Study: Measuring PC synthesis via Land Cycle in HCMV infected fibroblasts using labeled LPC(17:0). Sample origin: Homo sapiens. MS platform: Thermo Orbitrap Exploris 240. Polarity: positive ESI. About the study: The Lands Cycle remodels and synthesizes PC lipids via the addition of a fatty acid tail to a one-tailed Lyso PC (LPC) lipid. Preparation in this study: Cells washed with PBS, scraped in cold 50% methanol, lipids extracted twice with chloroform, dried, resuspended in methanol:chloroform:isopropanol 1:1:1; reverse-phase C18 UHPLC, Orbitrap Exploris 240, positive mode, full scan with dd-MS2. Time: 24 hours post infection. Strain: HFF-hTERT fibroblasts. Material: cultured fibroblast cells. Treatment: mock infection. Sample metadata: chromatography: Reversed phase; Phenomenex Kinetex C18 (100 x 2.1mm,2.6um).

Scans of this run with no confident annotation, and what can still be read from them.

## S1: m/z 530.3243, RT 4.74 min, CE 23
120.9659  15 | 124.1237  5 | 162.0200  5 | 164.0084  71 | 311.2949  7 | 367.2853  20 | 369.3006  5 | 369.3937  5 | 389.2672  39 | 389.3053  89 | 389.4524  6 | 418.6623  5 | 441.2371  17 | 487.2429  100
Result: Ion formula probably C27H49NO7P+. The spectrum may be mixed.

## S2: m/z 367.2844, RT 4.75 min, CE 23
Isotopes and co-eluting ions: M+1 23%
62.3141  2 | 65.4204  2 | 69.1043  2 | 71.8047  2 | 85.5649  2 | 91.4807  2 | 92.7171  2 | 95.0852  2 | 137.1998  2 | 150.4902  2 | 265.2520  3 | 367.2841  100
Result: Ion formula probably C22H39O4+. A better scan would help confirm this.

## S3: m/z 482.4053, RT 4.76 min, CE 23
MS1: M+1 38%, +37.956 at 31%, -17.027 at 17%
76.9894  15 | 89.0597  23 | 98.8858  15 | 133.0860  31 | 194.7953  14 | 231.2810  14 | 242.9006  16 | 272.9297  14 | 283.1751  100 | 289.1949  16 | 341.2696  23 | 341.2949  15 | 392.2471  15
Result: The ion is C25H56NO7+. A better scan would help confirm this. Some main peaks are unassigned, so the spectrum may be mixed.

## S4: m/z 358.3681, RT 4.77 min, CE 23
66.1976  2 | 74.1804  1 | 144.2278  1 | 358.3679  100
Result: Ion formula probably C22H48NO2+. A better scan would help confirm this. The spectrum may be mixed.

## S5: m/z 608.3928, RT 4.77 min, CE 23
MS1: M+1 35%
184.0732  100 C5H15NO4P+ | 608.3915  42 precursor
Result: Tentatively the lipid PC 22:1;O (C30H59NO9P, [M]+).

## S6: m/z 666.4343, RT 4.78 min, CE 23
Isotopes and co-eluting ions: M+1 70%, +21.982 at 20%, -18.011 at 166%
184.0732  100 C5H15NO4P+ | 666.4318  39 precursor
Result: Tentatively the lipid PC 25:1;O2 (C33H64NO10P, [M+H]+).

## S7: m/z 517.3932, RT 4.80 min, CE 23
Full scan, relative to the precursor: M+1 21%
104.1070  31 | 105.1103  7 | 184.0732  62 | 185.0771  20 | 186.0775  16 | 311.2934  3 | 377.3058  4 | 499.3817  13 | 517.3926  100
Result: Neutral losses: H2O to 499.3817.

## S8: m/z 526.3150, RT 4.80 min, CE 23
88.0393  35 C3H6NO2+ | 89.0598  39 C4H9O2+ | 106.0500  45 C3H8NO3+ | 133.0857  76 C6H13O3+ | 133.1445  17 | 164.0087  28 | 177.1125  37 C8H17O4+ | 184.0733  17 C5H15NO4P+ | 327.2011  71 | 338.1671  15 | 341.3045  100 C21H41O3+ | 385.2727  20 | 421.2719  28 C21H42O6P+ | 483.2484  90 | 492.8495  16 | 509.4054  32
Result: Likely the lipid LPS 18:0 (C24H48NO9P, [M+H]+). The spectrum may be mixed.

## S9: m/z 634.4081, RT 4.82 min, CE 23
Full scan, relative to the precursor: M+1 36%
184.0733  100 C5H15NO4P+ | 634.4072  43 precursor
Result: Ion formula probably C32H61NO9P+. Likely class: Glycerophospholipids. A better scan would help confirm this.

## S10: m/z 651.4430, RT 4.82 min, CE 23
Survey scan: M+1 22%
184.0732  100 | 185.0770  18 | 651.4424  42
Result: The ion is C33H65NO9P+. Likely class: Glycerophospholipids. The selected precursor is its M+1 isotope peak.

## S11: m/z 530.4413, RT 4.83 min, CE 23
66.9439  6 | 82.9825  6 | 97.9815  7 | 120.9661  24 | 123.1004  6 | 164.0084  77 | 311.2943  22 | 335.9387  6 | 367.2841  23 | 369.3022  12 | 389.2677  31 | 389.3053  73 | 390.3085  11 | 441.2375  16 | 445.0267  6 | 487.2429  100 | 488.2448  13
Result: Ion formula probably C30H60NO6+. A better scan would help confirm this. Some main peaks are unassigned, so the spectrum may be mixed. The spectrum may be mixed.

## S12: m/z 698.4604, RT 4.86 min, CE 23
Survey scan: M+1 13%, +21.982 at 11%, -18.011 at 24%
184.0733  100 C5H15NO4P+ | 221.0842  6 | 222.0885  4 C8H17NO4P+ | 239.0936  7 | 295.1033  7 | 369.1220  6 | 423.3187  4 | 537.3403  10 | 547.1580  5 | 550.3482  5 | 648.4252  4 | 649.4269  7 | 664.4537  57
Result: Ion formula probably C34H69NO11P+. This ion alone may not settle the call.

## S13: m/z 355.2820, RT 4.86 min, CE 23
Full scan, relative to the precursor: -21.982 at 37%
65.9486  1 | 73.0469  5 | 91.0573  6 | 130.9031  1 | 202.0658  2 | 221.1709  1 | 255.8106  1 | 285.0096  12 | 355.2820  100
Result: Likely siloxane background ion.

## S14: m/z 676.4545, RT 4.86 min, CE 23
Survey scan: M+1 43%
184.0733  100 C5H15NO4P+ | 676.4583  30 precursor
Result: Ion formula probably C35H67NO9P+. Likely class: Glycerophospholipids.

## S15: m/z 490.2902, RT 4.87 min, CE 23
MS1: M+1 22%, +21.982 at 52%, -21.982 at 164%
429.2378  22 C20H39NaO6P+ | 447.2477  100 C20H41NaO7P+ | 490.2900  69 precursor
Result: Tentatively the lipid LPE 17:0 (C22H46NO7P, [M+Na]+).

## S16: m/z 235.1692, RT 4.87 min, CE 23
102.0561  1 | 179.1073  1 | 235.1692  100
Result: The ion is C15H23O2+. A better scan would help confirm this.
